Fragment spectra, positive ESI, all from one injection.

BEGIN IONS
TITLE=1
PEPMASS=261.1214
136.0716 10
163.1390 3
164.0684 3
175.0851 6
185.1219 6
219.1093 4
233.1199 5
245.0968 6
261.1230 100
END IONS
Composition C14H17N2O3+; not identified further. This scan alone may not settle the call. Elutes at 1.8 min.

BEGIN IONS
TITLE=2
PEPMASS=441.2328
116.0664 7
169.1331 9 C9H17N2O+
182.0500 7
197.1290 28 C10H17N2O2+
198.1194 17
209.9613 7
227.0950 24
229.1214 14 C15H17O2+
245.1177 14 C15H17O3+
322.2100 12 C17H28N3O3+
326.1711 33 C15H24N3O5+
327.1624 5 C14H23N4O5+
336.0859 3
344.1944 10 C19H26N3O3+
383.2588 4
441.2290 100 C20H33N4O7+ precursor
END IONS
C20H33N4O7+; most likely C20H32N4O7 as [M+H]+. No structure assigned. This scan alone may not settle the call. Elutes at 1.8 min.

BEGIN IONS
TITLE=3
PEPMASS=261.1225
107.0485 10 C7H7O+
115.0700 3
136.0742 16 C8H10NO+
155.0834 4 C12H11+
205.1017 3
206.1371 3
234.1409 5
245.0955 3
261.1214 100 C14H17N2O3+ precursor
END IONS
Tentatively cyclo(tyrosyl-prolyl), O=C1NC(Cc2ccc(O)cc2)C(=O)N2CCCC12 or a related isomer (C14H16N2O3, [M+H]+). Likely class: Carboxylic acids and derivatives. Elutes at 1.8 min.
Possible structures for C14H16N2O3 [M+H]+ (probability): cyclo(tyrosyl-prolyl), O=C1NC(Cc2ccc(O)cc2)C(=O)N2CCCC12: 61%; O=C1NC(C2CC2)C(=O)NC1Cc1ccc(O)cc1: 3%; none of these: 36%

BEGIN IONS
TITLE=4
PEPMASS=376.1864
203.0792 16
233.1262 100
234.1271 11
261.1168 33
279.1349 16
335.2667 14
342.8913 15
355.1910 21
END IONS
Ranked ion formulas (unconfirmed): C19H26N3O5+, score 0.15. Elutes at 1.8 min.

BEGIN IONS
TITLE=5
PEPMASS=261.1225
107.0531 4
108.0501 3
120.0716 2
136.0765 26 C8H10NO+
137.0771 4
155.0750 3
219.0893 2
233.1213 2
261.1231 100 C14H17N2O3+ precursor
END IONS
Tentatively cyclo(tyrosyl-prolyl), O=C1NC(Cc2ccc(O)cc2)C(=O)N2CCCC12 or a related isomer (C14H16N2O3, [M+H]+). Elutes at 1.9 min.
Possible structures for C14H16N2O3 [M+H]+ (probability): cyclo(tyrosyl-prolyl), O=C1NC(Cc2ccc(O)cc2)C(=O)N2CCCC12: 54%; none of these: 46%

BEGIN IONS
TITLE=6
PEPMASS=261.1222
131.0816 3 C5H11N2O2+
136.0616 3
136.0809 4
137.0575 3 C8H9O2+
154.0738 2
155.0809 10 C7H11N2O2+
157.1229 3
188.1011 2
197.1273 4
198.1020 3
203.0603 2
220.1167 3
233.1268 6 C13H17N2O2+
261.1218 100 C14H17N2O3+ precursor
END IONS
Tentatively cyclo(tyrosyl-prolyl), O=C1NC(Cc2ccc(O)cc2)C(=O)N2CCCC12 or a related isomer (C14H16N2O3, [M+H]+). Likely class: Carboxylic acids and derivatives. This scan alone may not settle the call. Elutes at 1.9 min.
Possible structures for C14H16N2O3 [M+H]+ (probability): cyclo(tyrosyl-prolyl), O=C1NC(Cc2ccc(O)cc2)C(=O)N2CCCC12: 35%; none of these: 65%

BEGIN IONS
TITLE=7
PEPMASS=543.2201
156.0724 11 C4H11N3NaO2+
229.9245 10
254.9901 10
280.1190 2
283.1047 100
284.0984 4 C13H15N3NaO3+
284.1245 15
309.9824 6
342.9203 4
351.9492 10
365.0942 6
433.9449 9
454.9406 6
463.1561 4
505.1009 5
END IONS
Composition C28H32N4NaO6+; not identified further. This scan alone may not settle the call. Elutes at 1.9 min.

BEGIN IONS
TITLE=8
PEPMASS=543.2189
161.0087 5
207.9128 11
245.9364 8
247.9200 12
262.0652 8
262.1619 7 C12H24NO5+
281.1318 7
283.0157 7
283.1035 100
283.3280 3
284.1092 28
285.1104 8
288.8147 2
288.9753 3
318.1641 9
324.1318 6
336.0962 9
339.9334 6
363.0887 13 C21H15O6+
395.4743 3
424.4563 9
447.1107 5
453.8584 5
482.9681 10
507.5075 11
509.9973 3
END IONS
Composition C28H32N4NaO6+; not identified further. This scan alone may not settle the call. Elutes at 2.0 min.

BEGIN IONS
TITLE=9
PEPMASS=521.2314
190.9442 8
251.9212 9
261.1210 100
262.1285 12 C11H20NO6+
263.1284 5
283.0985 10
327.1693 9 C19H23N2O3+
371.0013 5
377.8821 6
431.9475 4
433.9482 7
486.2828 12
486.3739 4
498.5169 6
519.1250 5
END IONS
Composition C28H33N4O6+; not identified further. This scan alone may not settle the call. Elutes at 2.0 min.

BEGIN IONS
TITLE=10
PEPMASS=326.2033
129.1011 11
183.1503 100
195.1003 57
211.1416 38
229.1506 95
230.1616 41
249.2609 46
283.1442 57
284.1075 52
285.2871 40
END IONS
Best ion formula, uncertain: C16H28N3O4+. This scan alone may not settle the call. Elutes at 2.1 min.

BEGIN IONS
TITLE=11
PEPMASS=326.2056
97.1000 17 C7H13+
147.1154 22 C11H15+
171.8966 5
183.1177 6 C14H15+
211.1452 68 C11H19N2O2+
211.9941 18
212.1424 17 C15H18N+
220.9580 22
229.1581 49
265.3314 7
285.2868 10
305.0215 14
326.2093 100 C16H28N3O4+ precursor
END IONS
C16H28N3O4+; most likely C16H27N3O4 as [M+H]+. No structure assigned. This scan alone may not settle the call. Elutes at 2.1 min.
Possible structures for C16H27N3O4 [M+H]+ (probability): Pro-Leu-Pro, CC(C)CC(NC(=O)C1CCCN1)C(=O)N1CCCC1C(=O)O: 19%; Pro-Ile-Pro, CCC(C)C(NC(=O)C1CCCN1)C(=O)N1CCCC1C(=O)O: 12%; CC(C)C(NC(=O)C1CCN(C(=O)C2CCCN2)CC1)C(=O)O: 3%; none of these: 66%

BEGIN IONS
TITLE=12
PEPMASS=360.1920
98.0321 12
110.0664 18
116.0604 17
179.0681 21
199.0765 16 C13H11O2+
223.1570 10
252.1559 13 C14H22NO3+
263.1313 26
269.2172 5
341.2152 4
358.1989 13
360.1885 100 C19H26N3O4+ precursor
END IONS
C19H26N3O4+; most likely C19H25N3O4 as [M+H]+. No structure assigned. This scan alone may not settle the call. Elutes at 2.1 min.
Possible structures for C19H25N3O4 [M+H]+ (probability): Pro-Phe-Pro, O=C(NC(Cc1ccccc1)C(=O)N1CCCC1C(=O)O)C1CCCN1: 21%; Phe-Pro-Pro, NC(Cc1ccccc1)C(=O)N1CCCC1C(=O)N1CCCC1C(=O)O: 13%; Pro-Pro-Phe, O=C(O)C(Cc1ccccc1)NC(=O)C1CCCN1C(=O)C1CCCN1: 3%; CC(O)C1C(=O)N2CCCC2C(=O)NC(Cc2ccccc2)C(=O)N1C (in silico): 3%; none of these: 60%

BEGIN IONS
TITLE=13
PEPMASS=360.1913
84.0796 33 C5H10N+
116.0689 28 C5H10NO2+
166.0719 10
217.1352 46 C13H17N2O+
245.1207 35
246.1271 53 C18H16N+
251.0734 14
263.1381 53 C14H19N2O3+
296.0846 13
321.2148 13
358.1352 21
360.1859 100
END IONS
C19H26N3O4+; most likely C19H25N3O4 as [M+H]+. No structure assigned. This scan alone may not settle the call. Elutes at 2.1 min.
Possible structures for C19H25N3O4 [M+H]+ (probability): Pro-Phe-Pro, O=C(NC(Cc1ccccc1)C(=O)N1CCCC1C(=O)O)C1CCCN1: 33%; Phe-Pro-Pro, NC(Cc1ccccc1)C(=O)N1CCCC1C(=O)N1CCCC1C(=O)O: 4%; Pro-Pro-Phe, O=C(O)C(Cc1ccccc1)NC(=O)C1CCCN1C(=O)C1CCCN1: 3%; none of these: 60%

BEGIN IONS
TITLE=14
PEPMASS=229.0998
116.0702 11 C5H10NO2+
117.0936 10
181.0962 100 C9H13N2O2+
193.9107 6
197.1646 6
205.9085 9
211.1279 10
229.1009 30 C10H17N2O2S+ precursor
END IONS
C10H17N2O2S+; most likely C10H16N2O2S as [M+H]+. No structure assigned. Likely class: Carboxylic acids and derivatives. This scan alone may not settle the call. Elutes at 2.1 min.
Possible structures for C10H16N2O2S [M+H]+ (probability): cyclo(methionylpropyl), CSCCC1NC(=O)C2CCCN2C1=O: 42%; none of these: 58%

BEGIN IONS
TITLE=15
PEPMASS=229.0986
181.0953 100 C9H13N2O2+
182.1030 11
183.1519 8
205.9600 7
229.1023 64 C10H17N2O2S+ precursor
END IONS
C10H17N2O2S+; most likely C10H16N2O2S as [M+H]+. No structure assigned. This scan alone may not settle the call. Elutes at 2.1 min.
Possible structures for C10H16N2O2S [M+H]+ (probability): cyclo(methionylpropyl), CSCCC1NC(=O)C2CCCN2C1=O: 28%; CSCCc1ncc(C(C)C)n(O)c1=O: 3%; none of these: 69%

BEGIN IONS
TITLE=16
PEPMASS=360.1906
101.0674 12
106.0665 11 C7H8N+
116.0788 10
129.0654 12 C5H9N2O2+
158.0755 14
166.0482 10 C8H8NO3+
217.1328 30 C13H17N2O+
245.0791 5 C14H13O4+
245.1283 36 C14H17N2O2+
246.1092 7 C14H16NO3+
246.1349 18
263.0694 10
263.1371 28 C14H19N2O3+
264.1426 9
301.1150 7 C16H17N2O4+
323.1720 15
360.1913 100 C19H26N3O4+ precursor
END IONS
Tentatively Pro-Phe-Pro, O=C(NC(Cc1ccccc1)C(=O)N1CCCC1C(=O)O)C1CCCN1 or a related isomer (C19H25N3O4, [M+H]+). Likely class: Polypeptides. This scan alone may not settle the call. Elutes at 2.1 min.
Possible structures for C19H25N3O4 [M+H]+ (probability): Pro-Phe-Pro, O=C(NC(Cc1ccccc1)C(=O)N1CCCC1C(=O)O)C1CCCN1: 65%; Phe-Pro-Pro, NC(Cc1ccccc1)C(=O)N1CCCC1C(=O)N1CCCC1C(=O)O: 7%; none of these: 28%

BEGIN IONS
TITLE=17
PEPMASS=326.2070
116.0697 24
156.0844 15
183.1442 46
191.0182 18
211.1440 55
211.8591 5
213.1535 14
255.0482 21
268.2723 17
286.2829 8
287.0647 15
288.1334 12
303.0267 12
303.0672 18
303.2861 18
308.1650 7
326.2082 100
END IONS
Best ion formula, uncertain: C16H28N3O4+. This scan alone may not settle the call. Elutes at 2.2 min.

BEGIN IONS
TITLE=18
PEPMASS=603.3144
119.0503 8 C8H7O+
136.0735 8
147.0722 10
169.1298 6
173.0919 8 C7H13N2O3+
197.1248 13 C5H17N4O4+
227.1076 8
228.0958 11 C9H14N3O4+
233.1196 6
234.1251 7
244.1278 100 C10H18N3O4+
245.1311 19
301.0251 6
335.1562 7
342.1823 4
378.2073 6
407.1972 24 C24H27N2O4+
467.1618 6
483.1028 2
485.1844 4 C25H29N2O8+
489.2387 7 C23H33N6O6+
505.1868 9
531.1104 3
534.2090 6
595.7724 6
599.2634 8
603.3160 50 C29H43N6O8+ precursor
END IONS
Likely CC(C)C(N)C(=O)N1CCCC1C(=O)NC(Cc1ccc(O)cc1)C(=O)N1CCCC1C(=O)NC(CCC(N)=O)C(=O)O or a close isomer (C29H42N6O8, [M+H]+). Likely class: Polypeptides. Elutes at 2.2 min.
Possible structures for C29H42N6O8 [M+H]+ (probability): CC(C)C(N)C(=O)N1CCCC1C(=O)NC(Cc1ccc(O)cc1)C(=O)N1CCCC1C(=O)NC(CCC(N)=O)C(=O)O: 73%; none of these: 27%

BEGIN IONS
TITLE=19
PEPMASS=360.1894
116.0708 8 C5H10NO2+
118.0443 3
166.0781 4
167.1108 2
197.0820 4
217.0972 6 C12H13N2O2+
217.1320 44 C13H17N2O+
218.1408 5
227.1318 6
244.1192 3
245.0233 2
245.1286 53 C14H17N2O2+
246.1320 11
247.7480 1
261.0899 4
263.1083 4 C18H15O2+
263.1398 28 C14H19N2O3+
264.1366 3 C18H18NO+
298.1299 4
312.9087 4
337.0967 5
360.1919 100 C19H26N3O4+ precursor
END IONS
Tentatively Pro-Phe-Pro, O=C(NC(Cc1ccccc1)C(=O)N1CCCC1C(=O)O)C1CCCN1 or a related isomer (C19H25N3O4, [M+H]+). Likely class: Polypeptides. Elutes at 2.2 min.
Possible structures for C19H25N3O4 [M+H]+ (probability): Pro-Phe-Pro, O=C(NC(Cc1ccccc1)C(=O)N1CCCC1C(=O)O)C1CCCN1: 69%; Phe-Pro-Pro, NC(Cc1ccccc1)C(=O)N1CCCC1C(=O)N1CCCC1C(=O)O: 8%; none of these: 23%

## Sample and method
Species: Staphylococcus aureus
Mass spectrometer: maXis
Clinical group: atopic dermatitis
Material: bacterial isolate extract
Extract: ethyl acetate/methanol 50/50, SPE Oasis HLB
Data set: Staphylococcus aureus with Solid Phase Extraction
